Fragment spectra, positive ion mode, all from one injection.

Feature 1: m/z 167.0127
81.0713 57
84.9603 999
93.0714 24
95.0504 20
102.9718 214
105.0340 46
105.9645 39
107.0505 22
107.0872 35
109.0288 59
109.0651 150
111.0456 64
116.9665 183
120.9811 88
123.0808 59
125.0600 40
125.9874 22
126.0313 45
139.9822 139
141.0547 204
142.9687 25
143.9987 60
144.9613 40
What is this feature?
Reads as inorganic or metal-containing ion. (p = 0.80). RT = 72 s

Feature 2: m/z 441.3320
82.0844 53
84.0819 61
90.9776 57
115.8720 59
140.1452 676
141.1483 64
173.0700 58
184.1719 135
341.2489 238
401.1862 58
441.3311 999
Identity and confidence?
Tentative composition C24H45N2O5+. A better scan would help confirm this. RT = 73 s

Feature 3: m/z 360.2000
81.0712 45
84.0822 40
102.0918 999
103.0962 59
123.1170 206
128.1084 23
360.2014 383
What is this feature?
Fragments with one fitting formula: 102.0918 C5H12NO+. Ranked ion formulas (unconfirmed): C17H30NO7+, score 0.12. RT = 73 s

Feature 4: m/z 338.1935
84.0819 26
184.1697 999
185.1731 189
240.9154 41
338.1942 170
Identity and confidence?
[M+Na]+ of C16H29NO5; a weak lead is COC(=O)CCC(=O)OCCN1C(C)(C)CC(O)CC1(C)C or something close to it. This ion alone may not settle the call. (p = 0.50). RT = 73 s.
Peak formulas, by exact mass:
- m/z 338.1942 C16H29NNaO5+ (precursor)
- m/z 184.1697 C11H22NO+ (C5H7NaO4 lost)

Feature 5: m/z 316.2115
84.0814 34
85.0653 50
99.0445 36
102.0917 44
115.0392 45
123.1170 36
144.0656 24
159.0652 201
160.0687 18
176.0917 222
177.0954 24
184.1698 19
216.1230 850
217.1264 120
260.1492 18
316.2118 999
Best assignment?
[M+H]+ of C16H29NO5; best candidate, uncertain: COC(=O)CCC(=O)OCCN1C(C)(C)CC(O)CC1(C)C. (p = 0.66). RT = 74 s.
Peak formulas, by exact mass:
- m/z 316.2118 C16H30NO5+ (precursor)
- m/z 216.1230 C10H18NO4+ (C6H12O lost)
- m/z 176.0917 C7H14NO4+ (C9H16O lost)
- m/z 159.0652 C7H11O4+ (C9H19NO lost)
- m/z 115.0392 C5H7O3+
- m/z 102.0917 C5H12NO+
- m/z 99.0445 C5H7O2+
- m/z 85.0653 C5H9O+
Ranked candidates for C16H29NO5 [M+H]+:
- COC(=O)CCC(=O)OCCN1C(C)(C)CC(O)CC1(C)C: 66%
- C=C(CC(=O)OC)OOCCN1C(C)(C)CC(O)CC1(C)C: 6%
- COC(=O)CCC(=O)OCCN1C(C)(C)CCC(O)C1(C)C: 3%
- none of these: 25%

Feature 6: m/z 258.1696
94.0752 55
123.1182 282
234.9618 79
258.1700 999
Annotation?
The ion is C13H24NO4+. A better scan would help confirm this. RT = 75 s

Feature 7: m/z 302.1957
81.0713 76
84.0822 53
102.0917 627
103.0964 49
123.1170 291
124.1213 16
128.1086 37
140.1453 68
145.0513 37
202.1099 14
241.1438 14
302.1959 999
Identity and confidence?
[M+H]+ of C15H27NO5; best candidate, uncertain: CC1(C)CC(OC(=O)CCC(=O)O)CC(C)(C)N1CCO. A better scan would help confirm this. (p = 0.66). RT = 75 s.
Peak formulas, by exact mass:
- m/z 302.1959 C15H28NO5+ (precursor)
- m/z 102.0917 C5H12NO+
Ranked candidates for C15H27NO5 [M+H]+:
- CC1(C)CC(OC(=O)CCC(=O)O)CC(C)(C)N1CCO: 66%
- none of these: 34%

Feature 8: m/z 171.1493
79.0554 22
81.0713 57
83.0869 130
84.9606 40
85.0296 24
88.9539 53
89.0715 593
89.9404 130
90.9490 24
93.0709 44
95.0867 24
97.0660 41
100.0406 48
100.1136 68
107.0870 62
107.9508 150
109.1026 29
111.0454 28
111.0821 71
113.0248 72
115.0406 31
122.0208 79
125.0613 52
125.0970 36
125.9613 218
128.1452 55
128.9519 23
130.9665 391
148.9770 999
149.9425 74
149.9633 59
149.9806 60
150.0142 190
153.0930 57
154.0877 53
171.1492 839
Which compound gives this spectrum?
Tentative composition C9H19N2O+. Much of the strong signal is not assigned to this ion. RT = 75 s

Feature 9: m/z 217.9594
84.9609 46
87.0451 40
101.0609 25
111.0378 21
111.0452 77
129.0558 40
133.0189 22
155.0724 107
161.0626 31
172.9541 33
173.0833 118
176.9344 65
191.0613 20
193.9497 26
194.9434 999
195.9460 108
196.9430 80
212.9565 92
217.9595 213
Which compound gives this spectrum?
Reads as inorganic or metal-containing ion. (p = 0.80). RT = 76 s

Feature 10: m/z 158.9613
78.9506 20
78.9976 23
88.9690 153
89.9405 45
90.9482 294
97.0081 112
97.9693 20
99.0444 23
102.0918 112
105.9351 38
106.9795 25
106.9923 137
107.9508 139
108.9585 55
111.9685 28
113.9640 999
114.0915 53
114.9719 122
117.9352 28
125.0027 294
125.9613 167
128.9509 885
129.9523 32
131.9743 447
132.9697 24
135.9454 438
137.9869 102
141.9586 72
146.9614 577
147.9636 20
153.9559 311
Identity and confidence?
Reads as inorganic or metal-containing ion. (p = 0.80). RT = 77 s

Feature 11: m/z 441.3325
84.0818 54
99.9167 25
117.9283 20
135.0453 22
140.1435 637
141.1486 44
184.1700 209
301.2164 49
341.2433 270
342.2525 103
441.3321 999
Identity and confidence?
Ion C24H45N2O5+, likely [M+H]+ of C24H44N2O5; structure open. Likely class: Piperidines. A better scan would help confirm this. (p = 0.92). RT = 78 s.
Peak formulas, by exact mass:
- m/z 441.3321 C24H45N2O5+ (precursor)
- m/z 341.2433 C18H33N2O4+ (C6H12O lost)
- m/z 184.1700 C11H22NO+
- m/z 140.1435 C9H18N+
- m/z 84.0818 C5H10N+
Ranked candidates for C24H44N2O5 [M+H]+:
- CC1(C)CC(OC(=O)CCC(=O)OC2CC(C)(C)N(CCO)C(C)(C)C2)CC(C)(C)N1 (in silico): 11%
- none of these: 89%

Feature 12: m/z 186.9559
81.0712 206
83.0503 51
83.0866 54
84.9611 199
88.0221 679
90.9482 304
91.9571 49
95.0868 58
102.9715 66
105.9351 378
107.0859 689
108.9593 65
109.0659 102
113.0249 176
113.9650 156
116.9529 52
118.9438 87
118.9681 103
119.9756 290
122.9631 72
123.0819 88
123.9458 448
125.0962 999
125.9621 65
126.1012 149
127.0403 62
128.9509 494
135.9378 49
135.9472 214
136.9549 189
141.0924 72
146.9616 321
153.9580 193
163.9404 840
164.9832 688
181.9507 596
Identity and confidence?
Reads as inorganic or metal-containing ion. (p = 0.80). RT = 78 s

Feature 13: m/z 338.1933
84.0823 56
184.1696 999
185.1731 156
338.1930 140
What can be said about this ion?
[M+Na]+ of C16H29NO5; a weak lead is COC(=O)CCC(=O)OCCN1C(C)(C)CC(O)CC1(C)C or something close to it. This ion alone may not settle the call. (p = 0.50). RT = 79 s.
Peak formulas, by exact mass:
- m/z 338.1930 C16H29NNaO5+ (precursor)
- m/z 184.1696 C11H22NO+ (C5H7NaO4 lost)

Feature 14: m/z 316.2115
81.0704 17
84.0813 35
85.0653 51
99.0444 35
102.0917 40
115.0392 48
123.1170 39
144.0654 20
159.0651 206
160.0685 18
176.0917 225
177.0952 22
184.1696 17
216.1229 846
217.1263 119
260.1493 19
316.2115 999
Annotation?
[M+H]+ of C16H29NO5; best candidate, uncertain: COC(=O)CCC(=O)OCCN1C(C)(C)CC(O)CC1(C)C. (p = 0.66). RT = 79 s.
Peak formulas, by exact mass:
- m/z 316.2115 C16H30NO5+ (precursor)
- m/z 216.1229 C10H18NO4+ (C6H12O lost)
- m/z 176.0917 C7H14NO4+ (C9H16O lost)
- m/z 159.0651 C7H11O4+ (C9H19NO lost)
- m/z 115.0392 C5H7O3+
- m/z 102.0917 C5H12NO+
- m/z 99.0444 C5H7O2+
- m/z 85.0653 C5H9O+
- m/z 84.0813 C5H10N+
Ranked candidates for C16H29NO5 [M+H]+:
- COC(=O)CCC(=O)OCCN1C(C)(C)CC(O)CC1(C)C: 66%
- C=C(CC(=O)OC)OOCCN1C(C)(C)CC(O)CC1(C)C: 6%
- COC(=O)CCC(=O)OCCN1C(C)(C)CCC(O)C1(C)C: 3%
- none of these: 25%

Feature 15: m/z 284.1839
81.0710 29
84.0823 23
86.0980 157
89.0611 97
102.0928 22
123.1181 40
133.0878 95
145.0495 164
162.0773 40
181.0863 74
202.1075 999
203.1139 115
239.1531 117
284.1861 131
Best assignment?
Tentative composition C13H27NNaO4+. This ion alone may not settle the call. RT = 79 s

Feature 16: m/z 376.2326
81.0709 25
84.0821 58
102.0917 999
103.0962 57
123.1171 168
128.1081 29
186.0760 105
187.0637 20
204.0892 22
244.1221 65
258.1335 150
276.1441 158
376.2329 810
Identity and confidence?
Ranked ion formulas (unconfirmed): C18H34NO7+, score 0.75. If C18H34NO7+: fragment formulas: 276.1441 C12H22NO6+, 258.1335 C12H20NO5+, 186.0760 C8H12NO4+. RT = 80 s

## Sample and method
Listed for the study as a whole: Homo sapiens, environmental samples
MS platform: Orbitrap (Q-Exactive)
Preparation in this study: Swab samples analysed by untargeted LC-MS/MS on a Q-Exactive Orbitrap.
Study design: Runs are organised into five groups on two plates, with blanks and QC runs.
Run details: material: swab
MassIVE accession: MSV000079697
